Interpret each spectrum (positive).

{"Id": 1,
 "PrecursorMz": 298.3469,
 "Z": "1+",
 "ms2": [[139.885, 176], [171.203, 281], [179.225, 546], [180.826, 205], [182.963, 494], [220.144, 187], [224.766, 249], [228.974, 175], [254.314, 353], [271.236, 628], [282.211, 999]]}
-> Tentative composition C20H44N+. Some main peaks are unassigned, so the spectrum may be mixed. Retention time: 1018 s.

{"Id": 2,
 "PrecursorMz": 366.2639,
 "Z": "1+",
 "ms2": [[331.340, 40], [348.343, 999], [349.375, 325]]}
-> Tentative composition C21H36NO4+. This scan alone may not settle the call. Some main peaks are unassigned, so the spectrum may be mixed. Retention time: 1024 s.

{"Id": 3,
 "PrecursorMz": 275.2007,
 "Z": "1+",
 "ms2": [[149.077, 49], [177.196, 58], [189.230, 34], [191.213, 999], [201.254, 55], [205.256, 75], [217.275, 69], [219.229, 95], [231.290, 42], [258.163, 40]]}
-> Tentative composition C18H27O2+. This scan alone may not settle the call. Some main peaks are unassigned, so the spectrum may be mixed. Retention time: 1024 s.

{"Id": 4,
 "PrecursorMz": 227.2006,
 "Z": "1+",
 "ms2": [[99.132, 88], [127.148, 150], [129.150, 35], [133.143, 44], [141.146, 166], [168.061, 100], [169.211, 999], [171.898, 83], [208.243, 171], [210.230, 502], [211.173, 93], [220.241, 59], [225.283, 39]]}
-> Tentative composition C14H27O2+. This scan alone may not settle the call. Some main peaks are unassigned, so the spectrum may be mixed. Retention time: 1030 s.

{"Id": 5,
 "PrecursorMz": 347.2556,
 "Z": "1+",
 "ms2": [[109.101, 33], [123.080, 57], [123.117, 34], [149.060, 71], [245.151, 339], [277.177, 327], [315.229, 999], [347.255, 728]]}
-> Neutral losses: CH4O to 315.229. Candidate ion formulas, none certain: C20H36NaO3+ (92% of fragment height); C17H35N2O5+ (89% of fragment height). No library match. Retention time: 1025 s.

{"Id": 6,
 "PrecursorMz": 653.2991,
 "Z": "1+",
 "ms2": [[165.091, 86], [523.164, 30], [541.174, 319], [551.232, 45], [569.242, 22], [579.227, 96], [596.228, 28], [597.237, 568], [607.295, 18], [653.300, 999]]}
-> Neutral losses: C4H8 to 597.237. Candidate ion formulas, none certain: C29H49O16+ (95% of fragment height). If right, neutral C29H48O16, [M+H]+. Assuming C29H49O16+: fragments: 597.237 C25H41O16+, 579.227 C25H39O15+, 551.232 C24H39O14+, 541.174 C21H33O16+, 523.164 C21H31O15+, 165.091 C10H13O2+. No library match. Retention time: 1014 s.

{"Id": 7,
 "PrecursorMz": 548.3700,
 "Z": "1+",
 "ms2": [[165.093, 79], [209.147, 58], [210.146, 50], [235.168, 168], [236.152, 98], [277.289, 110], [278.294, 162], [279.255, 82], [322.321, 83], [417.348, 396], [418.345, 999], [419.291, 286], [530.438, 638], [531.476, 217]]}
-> Tentative composition C28H55NO7P+. This scan alone may not settle the call. Retention time: 1011 s.
Peak assignments: 235.168 C15H23O2+ | 277.289 C20H37+ | 417.348 C24H50O3P+ (C4H5NO4 lost) | 418.345 C23H49NO3P+ (C5H6O4 lost) | 419.291 C22H44O5P+ (C6H11NO2 lost)

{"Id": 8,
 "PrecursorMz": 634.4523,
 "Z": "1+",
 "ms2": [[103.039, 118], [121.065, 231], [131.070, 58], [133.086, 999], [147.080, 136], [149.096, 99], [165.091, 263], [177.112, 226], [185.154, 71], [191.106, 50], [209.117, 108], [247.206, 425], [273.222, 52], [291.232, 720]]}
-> [M+NH4]+ of C33H60O10; best candidate, uncertain: Nonoxynol-9, CCCCCCCCCc1ccc(OCCOCCOCCOCCOCCOCCOCCOCCOCCO)cc1. Class: Phenol ethers. Retention time: 1027 s.
Chance of each structure for C33H60O10 [M+NH4]+: 65% Nonoxynol-9, CCCCCCCCCc1ccc(OCCOCCOCCOCCOCCOCCOCCOCCOCCO)cc1 | 6% CCC(C)CC(C)(CC)c1ccc(OCCOCCOCCOCCOCCOCCOCCOCCOCCO)cc1 | 5% CCC(C)CCC(CC)c1ccc(OCCOCCOCCOCCOCCOCCOCCOCCOCCO)cc1 | 4% CCCCCCC(C)(C)c1ccc(OCCOCCOCCOCCOCCOCCOCCOCCOCCO)cc1 | 20% not listed
Peak assignments: 103.039 C4H7O3+ | 121.065 C8H9O+ | 131.070 C6H11O3+ | 133.086 C6H13O3+ | 147.080 C10H11O+ | 149.096 C10H13O+ | 165.091 C10H13O2+ | 177.112 C8H17O4+ | 185.154 C11H21O2+ | 191.106 C12H15O2+ | 209.117 C12H17O3+ | 247.206 C17H27O+ | 273.222 C19H29O+ | 291.232 C19H31O2+

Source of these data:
Source: Homo sapiens
Instrument: LTQ Orbitrap Velos
Method: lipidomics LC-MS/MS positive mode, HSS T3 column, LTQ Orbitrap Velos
Material: primary human airway epithelial cells
Treatment: icMERS-CoV infection
Time: 0 h
Dataset: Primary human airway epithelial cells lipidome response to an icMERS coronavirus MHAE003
